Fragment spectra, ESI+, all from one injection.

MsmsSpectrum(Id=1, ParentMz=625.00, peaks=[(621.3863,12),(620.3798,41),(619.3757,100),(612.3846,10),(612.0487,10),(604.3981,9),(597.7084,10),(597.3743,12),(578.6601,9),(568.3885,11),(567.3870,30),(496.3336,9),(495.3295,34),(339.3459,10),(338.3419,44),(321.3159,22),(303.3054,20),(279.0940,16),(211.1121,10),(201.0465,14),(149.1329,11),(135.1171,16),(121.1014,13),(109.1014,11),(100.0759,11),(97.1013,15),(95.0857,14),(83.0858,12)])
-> Likely siloxane background ion. A better scan would help confirm this. RT 12.7 min.

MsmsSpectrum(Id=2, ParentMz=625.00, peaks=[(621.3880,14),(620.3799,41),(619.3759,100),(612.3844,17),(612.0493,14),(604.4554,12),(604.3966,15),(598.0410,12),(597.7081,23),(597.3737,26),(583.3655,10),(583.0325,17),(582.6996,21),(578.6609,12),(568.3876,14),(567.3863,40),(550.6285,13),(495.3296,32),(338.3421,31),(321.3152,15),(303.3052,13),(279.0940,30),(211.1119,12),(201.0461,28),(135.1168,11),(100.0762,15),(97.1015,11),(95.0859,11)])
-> Likely siloxane background ion. A better scan would help confirm this. RT 12.7 min.

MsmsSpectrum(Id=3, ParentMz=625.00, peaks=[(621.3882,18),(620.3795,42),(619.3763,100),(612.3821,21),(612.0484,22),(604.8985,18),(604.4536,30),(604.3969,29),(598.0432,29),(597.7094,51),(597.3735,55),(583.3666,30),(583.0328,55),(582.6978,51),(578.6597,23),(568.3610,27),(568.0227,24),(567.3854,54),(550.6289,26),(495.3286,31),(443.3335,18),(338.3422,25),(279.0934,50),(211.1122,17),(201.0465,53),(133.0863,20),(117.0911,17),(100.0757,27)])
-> Likely siloxane background ion. A better scan would help confirm this. RT 12.7 min.

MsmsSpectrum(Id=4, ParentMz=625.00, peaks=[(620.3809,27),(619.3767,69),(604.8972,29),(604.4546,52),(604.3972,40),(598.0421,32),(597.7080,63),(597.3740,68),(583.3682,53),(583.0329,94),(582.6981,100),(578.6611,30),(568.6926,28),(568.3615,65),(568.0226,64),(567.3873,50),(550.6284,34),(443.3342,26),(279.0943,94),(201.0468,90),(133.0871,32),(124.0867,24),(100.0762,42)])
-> Likely siloxane background ion. A better scan would help confirm this. RT 12.7 min.

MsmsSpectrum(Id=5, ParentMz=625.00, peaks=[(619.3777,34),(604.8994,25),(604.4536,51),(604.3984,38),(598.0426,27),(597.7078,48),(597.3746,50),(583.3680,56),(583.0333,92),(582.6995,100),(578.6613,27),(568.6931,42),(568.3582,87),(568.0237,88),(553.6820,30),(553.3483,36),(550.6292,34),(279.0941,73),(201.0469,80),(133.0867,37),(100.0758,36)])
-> Likely siloxane background ion. A better scan would help confirm this. RT 12.7 min.

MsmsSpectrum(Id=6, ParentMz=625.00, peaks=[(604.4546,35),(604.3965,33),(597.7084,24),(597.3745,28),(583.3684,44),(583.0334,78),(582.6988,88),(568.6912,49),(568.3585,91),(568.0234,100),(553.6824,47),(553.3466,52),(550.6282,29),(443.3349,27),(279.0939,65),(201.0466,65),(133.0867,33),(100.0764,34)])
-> Likely siloxane background ion. A better scan would help confirm this. RT 12.7 min.

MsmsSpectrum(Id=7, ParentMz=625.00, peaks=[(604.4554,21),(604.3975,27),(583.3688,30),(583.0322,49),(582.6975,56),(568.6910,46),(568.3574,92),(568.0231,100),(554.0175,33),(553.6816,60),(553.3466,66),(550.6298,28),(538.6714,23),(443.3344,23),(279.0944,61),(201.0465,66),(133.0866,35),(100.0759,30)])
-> Likely siloxane background ion. A better scan would help confirm this. RT 12.7 min.

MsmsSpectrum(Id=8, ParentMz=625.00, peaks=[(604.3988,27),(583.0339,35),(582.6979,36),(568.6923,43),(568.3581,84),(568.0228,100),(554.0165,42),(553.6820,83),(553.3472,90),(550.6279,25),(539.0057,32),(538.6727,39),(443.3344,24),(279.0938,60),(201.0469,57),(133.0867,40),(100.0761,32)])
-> Likely siloxane background ion. A better scan would help confirm this. RT 12.7 min.

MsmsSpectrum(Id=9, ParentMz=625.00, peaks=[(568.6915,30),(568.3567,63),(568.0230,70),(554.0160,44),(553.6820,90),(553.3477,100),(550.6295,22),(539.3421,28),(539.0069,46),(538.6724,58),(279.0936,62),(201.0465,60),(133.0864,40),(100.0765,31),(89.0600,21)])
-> Likely siloxane background ion. A better scan would help confirm this. RT 12.7 min.

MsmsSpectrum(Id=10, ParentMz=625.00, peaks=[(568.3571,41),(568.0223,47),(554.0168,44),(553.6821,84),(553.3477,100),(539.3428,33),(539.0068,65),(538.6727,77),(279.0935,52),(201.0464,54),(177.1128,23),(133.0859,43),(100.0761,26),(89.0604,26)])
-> Likely siloxane background ion. A better scan would help confirm this. RT 12.8 min.

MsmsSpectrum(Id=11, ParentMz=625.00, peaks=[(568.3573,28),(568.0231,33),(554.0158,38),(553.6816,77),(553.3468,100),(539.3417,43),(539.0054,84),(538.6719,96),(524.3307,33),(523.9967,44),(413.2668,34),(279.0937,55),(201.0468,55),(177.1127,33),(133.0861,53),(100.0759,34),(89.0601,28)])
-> Likely siloxane background ion. A better scan would help confirm this. RT 12.8 min.

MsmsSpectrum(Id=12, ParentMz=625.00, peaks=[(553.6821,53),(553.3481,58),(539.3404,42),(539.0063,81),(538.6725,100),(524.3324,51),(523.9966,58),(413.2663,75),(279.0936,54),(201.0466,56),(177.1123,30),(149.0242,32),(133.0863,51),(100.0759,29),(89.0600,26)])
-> Likely siloxane background ion. A better scan would help confirm this. RT 12.8 min.

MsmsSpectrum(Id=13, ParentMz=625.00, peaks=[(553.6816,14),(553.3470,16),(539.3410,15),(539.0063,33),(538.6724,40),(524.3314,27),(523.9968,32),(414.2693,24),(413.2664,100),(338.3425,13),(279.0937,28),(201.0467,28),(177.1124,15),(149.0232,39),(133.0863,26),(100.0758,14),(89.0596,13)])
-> Likely siloxane background ion. A better scan would help confirm this. RT 12.8 min.

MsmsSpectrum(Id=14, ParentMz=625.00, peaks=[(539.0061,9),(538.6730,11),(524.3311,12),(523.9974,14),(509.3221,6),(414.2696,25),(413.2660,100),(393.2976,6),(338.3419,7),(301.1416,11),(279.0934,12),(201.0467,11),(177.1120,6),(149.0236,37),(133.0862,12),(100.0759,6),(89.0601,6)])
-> Likely siloxane background ion. A better scan would help confirm this. RT 12.8 min.

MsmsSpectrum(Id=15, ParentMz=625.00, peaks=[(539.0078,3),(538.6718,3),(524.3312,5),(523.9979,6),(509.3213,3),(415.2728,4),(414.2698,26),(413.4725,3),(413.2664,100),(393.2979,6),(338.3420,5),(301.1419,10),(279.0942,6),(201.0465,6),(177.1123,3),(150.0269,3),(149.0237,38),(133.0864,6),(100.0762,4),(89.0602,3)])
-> Likely siloxane background ion. A better scan would help confirm this. RT 12.8 min.

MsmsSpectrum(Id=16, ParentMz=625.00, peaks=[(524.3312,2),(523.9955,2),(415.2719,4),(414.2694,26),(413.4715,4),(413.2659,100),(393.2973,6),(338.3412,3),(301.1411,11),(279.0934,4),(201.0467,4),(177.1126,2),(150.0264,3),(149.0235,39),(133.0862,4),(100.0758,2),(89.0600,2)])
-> Likely siloxane background ion. A better scan would help confirm this. RT 12.8 min.

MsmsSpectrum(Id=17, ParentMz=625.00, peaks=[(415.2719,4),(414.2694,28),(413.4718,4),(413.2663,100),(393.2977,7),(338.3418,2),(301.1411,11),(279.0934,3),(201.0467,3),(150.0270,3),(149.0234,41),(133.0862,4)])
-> Likely siloxane background ion. A better scan would help confirm this. RT 12.8 min.

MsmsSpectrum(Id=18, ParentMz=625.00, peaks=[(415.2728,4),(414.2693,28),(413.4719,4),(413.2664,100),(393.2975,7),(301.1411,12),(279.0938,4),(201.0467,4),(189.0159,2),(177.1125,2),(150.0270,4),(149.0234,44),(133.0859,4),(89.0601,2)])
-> Likely siloxane background ion. A better scan would help confirm this. RT 12.8 min.

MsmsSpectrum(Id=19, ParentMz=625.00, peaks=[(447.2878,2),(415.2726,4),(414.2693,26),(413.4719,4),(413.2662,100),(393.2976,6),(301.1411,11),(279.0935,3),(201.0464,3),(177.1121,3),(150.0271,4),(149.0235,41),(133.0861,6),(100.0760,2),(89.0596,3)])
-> Likely siloxane background ion. A better scan would help confirm this. RT 12.8 min.

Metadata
Source given for the study: cover crops
This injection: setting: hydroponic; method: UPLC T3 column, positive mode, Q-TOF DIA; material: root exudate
Title: CoverCrop RootExudates LCMS/MS DIA
Repository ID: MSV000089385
